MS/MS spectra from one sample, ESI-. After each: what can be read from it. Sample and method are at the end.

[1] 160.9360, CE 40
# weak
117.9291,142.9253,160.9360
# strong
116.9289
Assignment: Reads as inorganic or metal-containing ion. Retention 242 s.

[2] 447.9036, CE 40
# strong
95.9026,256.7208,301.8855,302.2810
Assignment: Reads as inorganic or metal-containing ion. Retention 248 s.

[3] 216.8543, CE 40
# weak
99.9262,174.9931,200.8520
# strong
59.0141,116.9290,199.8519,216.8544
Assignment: Reads as inorganic or metal-containing ion. Retention 252 s.

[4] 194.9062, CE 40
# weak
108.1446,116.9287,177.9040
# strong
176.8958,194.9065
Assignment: Reads as inorganic or metal-containing ion. Retention 244 s.

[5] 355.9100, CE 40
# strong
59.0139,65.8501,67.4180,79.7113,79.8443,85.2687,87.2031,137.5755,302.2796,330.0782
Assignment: Reads as inorganic or metal-containing ion. A better scan would help confirm this. Retention 239 s.

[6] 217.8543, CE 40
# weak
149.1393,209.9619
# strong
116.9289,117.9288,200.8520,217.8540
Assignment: Reads as inorganic or metal-containing ion. Retention 243 s.

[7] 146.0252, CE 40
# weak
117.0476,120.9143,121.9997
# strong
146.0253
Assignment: Ion C8H4NO2-, likely [M-H]- of C8H5NO2; structure open. Retention 252 s.

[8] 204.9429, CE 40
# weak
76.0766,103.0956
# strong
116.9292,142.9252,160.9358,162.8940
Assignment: Reads as inorganic or metal-containing ion. Retention 241 s.

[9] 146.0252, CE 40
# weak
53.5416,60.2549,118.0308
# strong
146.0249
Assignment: Ion formula C8H4NO2-; adduct and structure open. A better scan would help confirm this. Retention 242 s.

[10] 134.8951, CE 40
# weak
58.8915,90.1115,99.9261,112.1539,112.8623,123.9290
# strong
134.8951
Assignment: Reads as inorganic or metal-containing ion. Retention 254 s.

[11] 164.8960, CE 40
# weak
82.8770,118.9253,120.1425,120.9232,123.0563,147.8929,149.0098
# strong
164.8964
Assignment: Reads as inorganic or metal-containing ion. Retention 243 s.

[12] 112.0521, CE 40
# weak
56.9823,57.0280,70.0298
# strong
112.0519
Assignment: Ion C4H6N3O-, likely [M-H]- of C4H7N3O; structure open. Retention 241 s.

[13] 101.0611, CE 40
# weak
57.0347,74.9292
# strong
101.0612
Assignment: Best ion formula, uncertain: C5H9O2-. A better scan would help confirm this. The spectrum may be mixed. Retention 239 s.
Structure candidates for C5H10O2 [M-H]-, most likely first: 2-methylbutanoate, CCC(C)C(=O)O 0.26; isovalerate, CC(C)CC(=O)O 0.07; Pivalic acid, CC(C)(C)C(=O)O 0.04; other 0.63

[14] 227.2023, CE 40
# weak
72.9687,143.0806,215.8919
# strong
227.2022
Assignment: Ion formula C14H27O2-; adduct and structure open. Retention 252 s.

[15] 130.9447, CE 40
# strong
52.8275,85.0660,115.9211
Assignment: Reads as inorganic or metal-containing ion. Retention 243 s.

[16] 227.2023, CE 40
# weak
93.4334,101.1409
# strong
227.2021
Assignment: Best ion formula, uncertain: C14H27O2-. A better scan would help confirm this. Retention 242 s.

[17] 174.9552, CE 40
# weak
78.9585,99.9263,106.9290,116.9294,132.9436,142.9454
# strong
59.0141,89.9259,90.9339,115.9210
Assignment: Reads as inorganic or metal-containing ion. Retention 248 s.

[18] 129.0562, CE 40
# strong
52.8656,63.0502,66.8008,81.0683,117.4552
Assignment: Best ion formula, uncertain: C6H9O3-. A better scan would help confirm this. Some main peaks are unassigned, so the spectrum may be mixed. Retention 251 s.

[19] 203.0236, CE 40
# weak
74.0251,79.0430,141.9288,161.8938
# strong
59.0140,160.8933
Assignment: Reads as inorganic or metal-containing ion. The spectrum may be mixed. Retention 257 s.

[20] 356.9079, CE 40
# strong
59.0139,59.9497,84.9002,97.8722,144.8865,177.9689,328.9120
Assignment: Reads as inorganic or metal-containing ion. Retention 238 s.

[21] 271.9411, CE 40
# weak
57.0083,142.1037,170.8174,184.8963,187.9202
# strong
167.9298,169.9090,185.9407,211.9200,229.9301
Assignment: Reads as inorganic or metal-containing ion. Retention 239 s.

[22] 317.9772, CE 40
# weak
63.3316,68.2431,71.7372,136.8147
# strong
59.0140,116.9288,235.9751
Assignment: Likely salt cluster ion: C6H11NO8PNaK-. Retention 241 s.

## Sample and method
Source: Mus musculus
Mass spectrometer: Thermo Q Exactive HF hybrid Orbitrap
Sample: genotype: FMR1 knockout; material: anterior cingulate cortex; treatment: KO; sample source: Anterior Cingulate Cortex; chromatography: Reversed phase; Thermo Hypersil GOLD aQ (100 x 2.1mm,1.9um)
Project: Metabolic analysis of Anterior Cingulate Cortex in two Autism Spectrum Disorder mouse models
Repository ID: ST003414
